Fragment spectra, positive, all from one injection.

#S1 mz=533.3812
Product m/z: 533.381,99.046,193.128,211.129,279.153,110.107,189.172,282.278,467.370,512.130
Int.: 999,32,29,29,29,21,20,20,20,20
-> Composition C30H54NaO6+; not identified further. This ion alone may not settle the call. Observed at 8.5 min.

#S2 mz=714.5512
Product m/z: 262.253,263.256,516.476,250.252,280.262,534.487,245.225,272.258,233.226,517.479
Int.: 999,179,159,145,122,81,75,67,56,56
ann: C18H32N+,-,-,C17H32N+,C18H34NO+,C34H64NO3+,-,C16H34NO2+,C17H29+,-
-> Tentatively the lipid HexCer 34:2;O3 (C40H75NO9, [M+H]+). Observed at 8.5 min.

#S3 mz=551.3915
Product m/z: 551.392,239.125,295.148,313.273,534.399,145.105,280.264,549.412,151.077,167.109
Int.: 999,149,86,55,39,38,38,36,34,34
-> Composition C30H56NaO7+; not identified further. This ion alone may not settle the call. Observed at 8.5 min.

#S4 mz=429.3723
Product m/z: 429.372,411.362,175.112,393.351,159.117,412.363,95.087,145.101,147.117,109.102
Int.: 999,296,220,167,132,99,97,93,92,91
ann: C29H49O2+ precursor,C29H47O+,C12H15O+,C29H45+,C12H15+,-,-,C11H13+,C11H15+,C8H13+
-> Tentatively CCC(CCC(C)C1CCC2C3C(=O)C=C4CC(O)CCC4(C)C3CCC12C)C(C)C or a related isomer (C29H48O2, [M+H]+). Observed at 8.5 min.
Ranked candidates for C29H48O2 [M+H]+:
CCC(CCC(C)C1CCC2C3C(=O)C=C4CC(O)CCC4(C)C3CCC12C)C(C)C: 0.24
6alpha-hydroxystigmast-4-en-3-one, CCC(CCC(C)C1CCC2C3CC(O)C4=CC(=O)CCC4(C)C3CCC12C)C(C)C: 0.10
CCC(CCC(C)C1CCC2C3C(C=O)=C4CC(O)CCC4(C)C3CCC12C)C(C)C: 0.05
other: 0.61

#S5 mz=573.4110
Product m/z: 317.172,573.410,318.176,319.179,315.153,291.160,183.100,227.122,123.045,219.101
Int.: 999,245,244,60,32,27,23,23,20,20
ann: C17H26NaO4+,C33H58NaO6+ precursor,-,-,-,-,-,-,-,-
-> Ion C33H58NaO6+, likely [M+Na]+ of C33H58O6; structure open. Observed at 8.6 min.

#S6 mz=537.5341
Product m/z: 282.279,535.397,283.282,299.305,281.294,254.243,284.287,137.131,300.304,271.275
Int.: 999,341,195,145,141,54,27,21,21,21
ann: C18H36NO+,-,-,C18H39N2O+,C18H37N2+,-,-,-,-,-
-> Tentatively N-[2-(hexadecanoylamino)ethyl]hexadecanamide, CCCCCCCCCCCCCCCC(=O)NCCNC(=O)CCCCCCCCCCCCCCC or a related isomer (C34H68N2O2, [M+H]+). Likely class: Fatty Acyls. Observed at 8.7 min.
Ranked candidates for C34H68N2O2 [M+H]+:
N-[2-(hexadecanoylamino)ethyl]hexadecanamide, CCCCCCCCCCCCCCCC(=O)NCCNC(=O)CCCCCCCCCCCCCCC: 0.68
other: 0.32

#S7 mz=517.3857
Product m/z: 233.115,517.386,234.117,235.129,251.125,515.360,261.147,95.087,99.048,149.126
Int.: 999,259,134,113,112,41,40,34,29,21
ann: C12H18NaO3+,C30H54NaO5+ precursor,-,-,C12H20NaO4+,-,-,-,-,-
-> Ion formula probably C30H54NaO5+. This ion alone may not settle the call. Observed at 8.7 min.

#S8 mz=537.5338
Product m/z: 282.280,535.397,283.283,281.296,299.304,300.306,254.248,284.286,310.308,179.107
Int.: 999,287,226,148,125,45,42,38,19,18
ann: C18H36NO+,-,-,C18H37N2+,C18H39N2O+,-,C16H32NO+,-,-,-
-> Ion formula probably C34H69N2O2+. This scan alone may not settle the call. Observed at 8.7 min.
Ranked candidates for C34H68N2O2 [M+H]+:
N-[2-(hexadecanoylamino)ethyl]hexadecanamide, CCCCCCCCCCCCCCCC(=O)NCCNC(=O)CCCCCCCCCCCCCCC: 0.25
2-hexyl-N-[2-(2-hexyldecanoylamino)ethyl]decanamide, CCCCCCCCC(CCCCCC)C(=O)NCCNC(=O)C(CCCCCC)CCCCCCCC: 0.03
other: 0.72

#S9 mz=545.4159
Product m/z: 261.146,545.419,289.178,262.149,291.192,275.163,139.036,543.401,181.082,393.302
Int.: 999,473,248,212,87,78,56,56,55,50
ann: C14H22NaO3+,C32H58NaO5+ precursor,-,-,C16H28NaO3+,-,C5H8NaO3+,-,-,C24H41O4+
-> Ion formula probably C32H58NaO5+. This scan alone may not settle the call. Observed at 8.8 min.

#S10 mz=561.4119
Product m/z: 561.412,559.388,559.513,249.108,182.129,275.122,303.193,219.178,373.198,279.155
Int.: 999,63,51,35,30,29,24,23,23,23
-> Ion formula probably C32H58NaO6+. This ion alone may not settle the call. Observed at 8.8 min.

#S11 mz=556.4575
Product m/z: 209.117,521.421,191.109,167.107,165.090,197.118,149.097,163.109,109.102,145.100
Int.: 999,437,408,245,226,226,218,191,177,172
ann: C12H17O3+,C32H57O5+,-,C10H15O2+,-,C11H17O3+,-,-,C8H13+,-
-> Ion C32H62NO6+, likely [M+NH4]+ of C32H58O6; structure open. This scan alone may not settle the call. Observed at 8.9 min.

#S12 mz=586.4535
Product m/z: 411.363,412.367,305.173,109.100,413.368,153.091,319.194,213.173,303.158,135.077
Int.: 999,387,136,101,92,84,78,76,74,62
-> Ion formula probably C37H61O5+. What was isolated is the M+1 isotope of that ion. Observed at 8.9 min.

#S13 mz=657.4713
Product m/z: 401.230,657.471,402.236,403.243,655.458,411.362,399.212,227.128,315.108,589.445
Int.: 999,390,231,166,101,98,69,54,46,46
ann: C22H34NaO5+,C38H66NaO7+ precursor,C22H35NaO5+•,-,-,-,C22H32NaO5+,C12H19O4+,-,-
-> Ion C38H66NaO7+, likely [M+Na]+ of C38H66O7; structure open. This scan alone may not settle the call. Observed at 8.9 min.

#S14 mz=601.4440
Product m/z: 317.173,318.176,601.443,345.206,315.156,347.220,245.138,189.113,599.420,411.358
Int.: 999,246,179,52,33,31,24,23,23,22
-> Ion formula probably C37H61O6+. This scan alone may not settle the call. Observed at 9.0 min.

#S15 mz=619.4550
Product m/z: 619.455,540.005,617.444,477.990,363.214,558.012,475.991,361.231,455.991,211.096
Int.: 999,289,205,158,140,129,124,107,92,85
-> No confident formula. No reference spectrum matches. Observed at 9.0 min.

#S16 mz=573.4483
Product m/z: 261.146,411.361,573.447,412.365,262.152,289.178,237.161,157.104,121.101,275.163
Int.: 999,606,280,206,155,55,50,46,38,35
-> Ion formula probably C36H61O5+. This scan alone may not settle the call. Observed at 9.2 min.

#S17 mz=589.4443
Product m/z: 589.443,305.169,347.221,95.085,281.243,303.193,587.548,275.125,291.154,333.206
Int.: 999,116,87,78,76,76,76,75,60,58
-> Ion formula probably C36H61O6+. This scan alone may not settle the call. Observed at 9.2 min.

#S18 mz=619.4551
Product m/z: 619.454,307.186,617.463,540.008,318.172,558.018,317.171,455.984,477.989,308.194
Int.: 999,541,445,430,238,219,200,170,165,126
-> No confident formula. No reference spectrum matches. Observed at 9.3 min.

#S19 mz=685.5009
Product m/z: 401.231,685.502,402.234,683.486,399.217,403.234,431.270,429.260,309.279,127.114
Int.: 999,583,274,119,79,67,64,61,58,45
ann: C22H34NaO5+,C40H70NaO7+ precursor,-,-,C22H32NaO5+,-,-,C24H38NaO5+,C20H37O2+,-
-> Ion formula probably C40H70NaO7+. Observed at 9.3 min.

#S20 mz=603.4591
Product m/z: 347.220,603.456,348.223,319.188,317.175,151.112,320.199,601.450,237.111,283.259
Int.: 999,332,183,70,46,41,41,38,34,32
ann: C21H31O4+,-,-,-,C19H25O4+,C10H15O+,-,-,-,-
-> Ion formula probably C37H63O6+. This scan alone may not settle the call. Observed at 9.4 min.

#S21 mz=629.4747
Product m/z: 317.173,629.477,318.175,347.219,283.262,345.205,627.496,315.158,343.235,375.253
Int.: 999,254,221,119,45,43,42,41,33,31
ann: -,C37H66NaO6+ precursor,-,C19H32NaO4+,C18H35O2+,-,-,-,-,-
-> Ion formula probably C37H66NaO6+. Observed at 9.4 min.

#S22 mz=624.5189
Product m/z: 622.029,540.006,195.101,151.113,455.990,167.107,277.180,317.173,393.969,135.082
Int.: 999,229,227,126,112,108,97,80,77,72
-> Ion formula probably C37H70NO6+. This scan alone may not settle the call. Some main peaks are unassigned, so the spectrum may be mixed. Observed at 9.4 min.

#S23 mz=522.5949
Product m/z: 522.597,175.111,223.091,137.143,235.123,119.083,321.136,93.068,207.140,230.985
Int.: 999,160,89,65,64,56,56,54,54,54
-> Ion formula probably C36H76N+. This scan alone may not settle the call. Observed at 9.4 min.

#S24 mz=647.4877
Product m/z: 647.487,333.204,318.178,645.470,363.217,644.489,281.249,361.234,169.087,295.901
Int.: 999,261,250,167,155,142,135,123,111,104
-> Ion formula probably C39H67O7+. Observed at 9.6 min.

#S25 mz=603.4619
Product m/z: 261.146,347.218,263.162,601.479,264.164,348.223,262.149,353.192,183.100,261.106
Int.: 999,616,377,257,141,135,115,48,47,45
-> Ion formula probably C37H63O6+. This scan alone may not settle the call. Some main peaks are unassigned, so the spectrum may be mixed. Observed at 9.6 min.

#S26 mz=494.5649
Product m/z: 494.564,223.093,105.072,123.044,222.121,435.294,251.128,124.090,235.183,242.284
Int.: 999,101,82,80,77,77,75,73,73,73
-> Ion formula probably C34H72N+. This scan alone may not settle the call. Observed at 9.8 min.

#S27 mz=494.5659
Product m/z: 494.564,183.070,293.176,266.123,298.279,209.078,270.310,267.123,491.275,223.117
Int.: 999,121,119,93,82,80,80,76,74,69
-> Composition C34H72N+; not identified further. This scan alone may not settle the call. Observed at 9.8 min.

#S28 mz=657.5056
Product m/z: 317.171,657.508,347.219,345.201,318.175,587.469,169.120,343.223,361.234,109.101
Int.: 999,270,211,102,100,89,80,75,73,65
ann: C14H30KO5+,-,-,-,-,-,-,C17H36KO4+,-,C8H13+
-> Ion formula probably C36H74KO7+. This ion alone may not settle the call. Observed at 9.8 min.

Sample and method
Source: Homo sapiens
Instrument: maXis
Preparation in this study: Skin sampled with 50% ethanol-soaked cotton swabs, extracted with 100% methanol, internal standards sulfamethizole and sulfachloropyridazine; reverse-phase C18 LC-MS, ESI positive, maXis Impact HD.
Sample metadata: material: face skin swab; time: clinic visit; treatment: immunosuppressant therapy after organ transplant; clinical group: transplant recipients, chronic illness; method: reverse phase C18, ESI positive, maXis Impact HD; side: Left; extract: methanol 100%
Project: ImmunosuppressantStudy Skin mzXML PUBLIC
